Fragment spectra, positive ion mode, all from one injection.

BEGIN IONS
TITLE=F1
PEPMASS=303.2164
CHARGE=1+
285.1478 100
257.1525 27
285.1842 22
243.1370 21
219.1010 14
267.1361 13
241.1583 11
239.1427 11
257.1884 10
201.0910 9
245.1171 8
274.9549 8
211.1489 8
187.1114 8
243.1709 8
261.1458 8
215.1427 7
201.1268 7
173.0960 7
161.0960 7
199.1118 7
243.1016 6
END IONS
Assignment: Ion formula probably C16H31O5+. This spectrum alone may not be enough to confirm it. Elutes at 454 s.

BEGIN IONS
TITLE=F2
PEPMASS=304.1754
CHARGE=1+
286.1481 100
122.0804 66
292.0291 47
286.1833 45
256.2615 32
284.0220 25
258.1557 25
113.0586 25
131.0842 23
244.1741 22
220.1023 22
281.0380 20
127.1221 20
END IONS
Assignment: Ion formula probably C14H26NO6+. This scan alone may not settle the call. Elutes at 456 s.

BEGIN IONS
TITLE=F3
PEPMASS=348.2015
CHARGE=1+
113.0592 100 C6H9O2+
256.2630 22
91.0537 11 C7H7+
119.0849 6 C9H11+
330.2063 4
274.1443 3
330.1751 3
312.1268 3
240.2671 2
END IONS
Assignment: Ion formula probably C16H30NO7+. This scan alone may not settle the call. Estimated probability 0.83. Elutes at 457 s.

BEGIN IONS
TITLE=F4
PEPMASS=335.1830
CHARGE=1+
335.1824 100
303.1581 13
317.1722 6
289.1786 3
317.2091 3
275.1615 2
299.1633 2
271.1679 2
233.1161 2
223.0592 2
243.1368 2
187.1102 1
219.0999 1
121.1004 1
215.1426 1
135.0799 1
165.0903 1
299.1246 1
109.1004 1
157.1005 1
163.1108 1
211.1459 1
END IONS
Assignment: Ion formula probably C17H28NaO5+. This scan alone may not settle the call. Elutes at 458 s.

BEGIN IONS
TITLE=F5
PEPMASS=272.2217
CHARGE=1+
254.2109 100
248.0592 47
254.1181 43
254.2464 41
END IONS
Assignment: Ion formula C15H30NO3+; adduct and structure open. Elutes at 460 s.

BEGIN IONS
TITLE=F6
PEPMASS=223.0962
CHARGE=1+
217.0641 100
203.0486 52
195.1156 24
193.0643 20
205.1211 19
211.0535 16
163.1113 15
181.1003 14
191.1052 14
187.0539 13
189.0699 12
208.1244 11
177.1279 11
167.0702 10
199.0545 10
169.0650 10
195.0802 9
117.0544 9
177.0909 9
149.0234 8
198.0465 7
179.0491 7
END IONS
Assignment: Ion formula C12H15O4+; adduct and structure open. This scan alone may not settle the call. Elutes at 467 s.

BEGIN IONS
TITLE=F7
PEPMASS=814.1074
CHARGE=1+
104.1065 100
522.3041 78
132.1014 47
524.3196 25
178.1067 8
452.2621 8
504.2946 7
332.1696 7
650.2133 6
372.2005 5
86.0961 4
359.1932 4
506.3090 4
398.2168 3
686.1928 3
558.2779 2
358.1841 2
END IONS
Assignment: Small ions: 132.1014 C6H14NO2+, 104.1065 C5H14NO+. Formula: undetermined. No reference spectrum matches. Elutes at 469 s.

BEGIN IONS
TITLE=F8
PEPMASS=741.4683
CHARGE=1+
741.4667 100 precursor
681.4443 17 C43H62NaO5+ (loss of C2H4O2)
682.4461 7
663.4332 2
723.4446 2
234.1478 2
664.4285 1
646.9821 1
724.4464 1
250.1291 1
425.0942 1
286.8391 1
727.6949 1
343.8054 1
148.8105 1
88.8698 1
705.5853 1
202.0401 1
69.9181 1
176.0829 1
594.5347 1
189.9993 1
END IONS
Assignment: Ion formula probably C45H66NaO7+. This scan alone may not settle the call. Estimated probability 0.70. Elutes at 471 s.

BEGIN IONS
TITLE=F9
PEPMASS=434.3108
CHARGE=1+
434.3094 100 precursor
104.1064 36 C5H14NO+
132.1013 11 C6H14NO2+
86.0963 1
END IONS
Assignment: Likely CCCCCCCCCCCC(=O)OCC(O)COC(OCC[N+](C)(C)C)C(=O)[O-] or a close isomer (C22H43NO7, [M+H]+). Estimated probability 0.79. Elutes at 476 s.
Ranked candidates for C22H43NO7 [M+H]+: CCCCCCCCCCCC(=O)OCC(O)COC(OCC[N+](C)(C)C)C(=O)[O-] (0.79) | none of these (0.21)

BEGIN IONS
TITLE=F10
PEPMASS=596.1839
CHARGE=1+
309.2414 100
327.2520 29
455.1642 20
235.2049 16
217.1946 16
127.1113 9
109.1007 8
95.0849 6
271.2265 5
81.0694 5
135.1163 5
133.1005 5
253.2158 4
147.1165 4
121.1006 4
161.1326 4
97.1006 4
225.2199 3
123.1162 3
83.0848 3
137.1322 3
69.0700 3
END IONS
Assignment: Mass differences fit C2H8NO4P to 455.1642. Small ions: 127.1113 C8H15O+, 109.1007 C8H13+, 95.0849 C7H11+. Formula: undetermined. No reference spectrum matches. Elutes at 478 s.

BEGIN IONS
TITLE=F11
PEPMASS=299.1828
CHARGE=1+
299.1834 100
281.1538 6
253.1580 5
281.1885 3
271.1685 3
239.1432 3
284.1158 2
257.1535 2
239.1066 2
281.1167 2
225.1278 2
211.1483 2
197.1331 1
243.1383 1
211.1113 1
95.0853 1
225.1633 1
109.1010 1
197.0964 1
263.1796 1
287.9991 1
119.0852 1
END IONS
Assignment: Probably not a sample metabolite as such: calcium adduct ion, CaC14H31N2S+. Estimated probability 0.62. Elutes at 479 s.

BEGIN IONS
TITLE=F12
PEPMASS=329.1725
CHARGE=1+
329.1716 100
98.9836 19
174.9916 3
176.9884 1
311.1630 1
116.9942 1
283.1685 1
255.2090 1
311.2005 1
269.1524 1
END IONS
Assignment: Tentative formulas, best first: C13H30O7P+ (score 0.53, explains 41%). The first would be C13H29O7P as [M+H]+. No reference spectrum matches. Elutes at 488 s.

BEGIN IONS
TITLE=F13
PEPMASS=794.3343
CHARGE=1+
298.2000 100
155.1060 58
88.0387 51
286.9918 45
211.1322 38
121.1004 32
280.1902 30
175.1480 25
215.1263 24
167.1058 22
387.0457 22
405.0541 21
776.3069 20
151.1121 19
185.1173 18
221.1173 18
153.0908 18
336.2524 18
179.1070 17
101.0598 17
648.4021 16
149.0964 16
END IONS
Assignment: Small ions: 155.1060 C9H15O2+, 153.0908 C9H13O2+, 121.1004 C9H13+, 101.0598 C5H9O2+, 88.0387 C3H6NO2+. Formula: undetermined. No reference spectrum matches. Elutes at 488 s.

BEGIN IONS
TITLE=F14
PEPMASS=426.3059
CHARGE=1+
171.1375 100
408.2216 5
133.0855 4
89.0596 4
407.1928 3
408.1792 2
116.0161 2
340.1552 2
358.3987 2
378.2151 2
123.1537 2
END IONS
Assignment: Small ions: 171.1375 C10H19O2+. Tentative formulas, best first: C20H44NO8+ (score 0.42, explains 39%). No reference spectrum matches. Elutes at 491 s.

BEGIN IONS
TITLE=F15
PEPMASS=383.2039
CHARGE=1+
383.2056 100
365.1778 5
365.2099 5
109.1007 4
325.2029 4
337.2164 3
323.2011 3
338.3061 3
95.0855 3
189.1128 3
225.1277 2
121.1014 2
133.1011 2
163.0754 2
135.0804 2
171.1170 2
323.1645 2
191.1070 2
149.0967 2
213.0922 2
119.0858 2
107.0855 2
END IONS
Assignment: Small ions: 135.0804 C9H11O+, 133.1011 C10H13+, 109.1007 C8H13+, 107.0855 C8H11+, 95.0855 C7H11+. Formula: undetermined. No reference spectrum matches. Elutes at 493 s.

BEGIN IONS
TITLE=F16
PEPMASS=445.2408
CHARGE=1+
445.2390 100 precursor
155.0099 17
317.1716 8
136.9992 8
319.1350 8 C12H24NaO8+
309.2417 5 C19H33O3+
109.1007 5 C8H13+
211.0356 5
95.0848 4 C7H11+
275.1102 4
193.0253 4
81.0693 3 C6H9+
121.1012 3 C9H13+
133.1009 2 C10H13+
147.1168 2 C11H15+
427.2468 2
135.1169 2 C10H15+
387.2362 2 C20H35O7+ (loss of H3NaO2)
123.1170 2 C9H15+
157.1015 2 C12H13+
217.1216 2 C14H17O2+
98.9842 2
END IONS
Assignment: Ion formula probably C20H38NaO9+. Estimated probability 0.55. Elutes at 495 s.

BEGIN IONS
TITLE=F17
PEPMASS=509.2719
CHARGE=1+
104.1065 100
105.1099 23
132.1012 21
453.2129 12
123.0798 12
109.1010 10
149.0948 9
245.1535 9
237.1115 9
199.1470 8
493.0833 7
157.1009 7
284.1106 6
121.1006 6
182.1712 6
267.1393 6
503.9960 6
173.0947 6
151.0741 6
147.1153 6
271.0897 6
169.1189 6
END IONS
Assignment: Small ions: 157.1009 C12H13+, 132.1012 C6H14NO2+, 123.0798 C8H11O+, 121.1006 C9H13+, 109.1010 C8H13+, 104.1065 C5H14NO+. Formula: undetermined. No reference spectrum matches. Elutes at 498 s.

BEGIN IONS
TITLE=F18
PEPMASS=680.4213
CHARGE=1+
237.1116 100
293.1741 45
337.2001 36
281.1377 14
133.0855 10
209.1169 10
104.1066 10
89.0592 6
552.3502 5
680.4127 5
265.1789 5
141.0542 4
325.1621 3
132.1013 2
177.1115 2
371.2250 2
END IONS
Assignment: Tentative formulas, best first: C33H62NO13+ (score 0.76, explains 96%). If C33H62NO13+: peaks explained: 552.3502 C30H50NO8+, 337.2001 C19H29O5+, 293.1741 C17H25O4+, 281.1377 C15H21O5+, 265.1789 C16H25O3+, 237.1116 C13H17O4+, 209.1169 C12H17O3+, 133.0855 C6H13O3+, 89.0592 C4H9O2+. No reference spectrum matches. Elutes at 503 s.

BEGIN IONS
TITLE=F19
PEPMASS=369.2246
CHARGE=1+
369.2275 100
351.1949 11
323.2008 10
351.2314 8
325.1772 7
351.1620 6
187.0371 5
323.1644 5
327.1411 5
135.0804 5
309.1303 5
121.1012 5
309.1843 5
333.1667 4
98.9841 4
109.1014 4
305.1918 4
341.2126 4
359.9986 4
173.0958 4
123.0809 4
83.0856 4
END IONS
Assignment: Small ions: 135.0804 C9H11O+, 121.1012 C9H13+, 83.0856 C6H11+. Formula: undetermined. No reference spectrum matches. Elutes at 505 s.

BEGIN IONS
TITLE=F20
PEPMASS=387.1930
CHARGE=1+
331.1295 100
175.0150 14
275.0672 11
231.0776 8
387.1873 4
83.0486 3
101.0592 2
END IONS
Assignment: Ion formula probably C21H27N2O5+. This scan alone may not settle the call. Elutes at 506 s.

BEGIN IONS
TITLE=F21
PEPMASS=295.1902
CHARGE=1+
221.1169 100 C13H17O3+ (loss of C4H10O)
239.1274 40 C13H19O4+ (loss of C4H8)
85.0280 32 C4H5O2+
193.1220 25 C12H17O2+
101.0230 18 C4H5O3+
139.1115 16 C9H15O+
295.1908 15 precursor
175.1115 14 C12H15O+
203.1064 12
179.1064 8 C11H15O2+
222.1203 6
195.1739 6 C13H23O+
249.1846 6 C16H25O2+ (loss of CH2O2)
165.0543 5 C9H9O3+
161.0957 5 C11H13O+
83.0852 5 C6H11+
133.1009 4 C10H13+
121.1009 4 C9H13+
277.1792 4
240.1306 3
57.0696 3
267.1954 2
END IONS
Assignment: C17H27O4+; most likely C17H26O4 as [M+H]+. No structure assigned. Estimated probability 0.87. Elutes at 508 s.

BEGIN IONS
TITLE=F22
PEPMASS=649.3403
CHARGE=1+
649.3369 100 precursor
487.2853 14 C23H44NaO9+
577.3529 4 C27H54NaO11+ (loss of C2O3)
488.2891 3
347.0927 2 C12H20NaO10+
578.3495 1
521.2643 1
495.2525 1
END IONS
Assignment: C29H54NaO14+; most likely C29H54O14 as [M+Na]+. No structure assigned. Class: Glycerolipids. Estimated probability 0.97. Elutes at 513 s.

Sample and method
Source given for the study: environmental samples
Acquired on: LTQ Orbitrap Elite
Material: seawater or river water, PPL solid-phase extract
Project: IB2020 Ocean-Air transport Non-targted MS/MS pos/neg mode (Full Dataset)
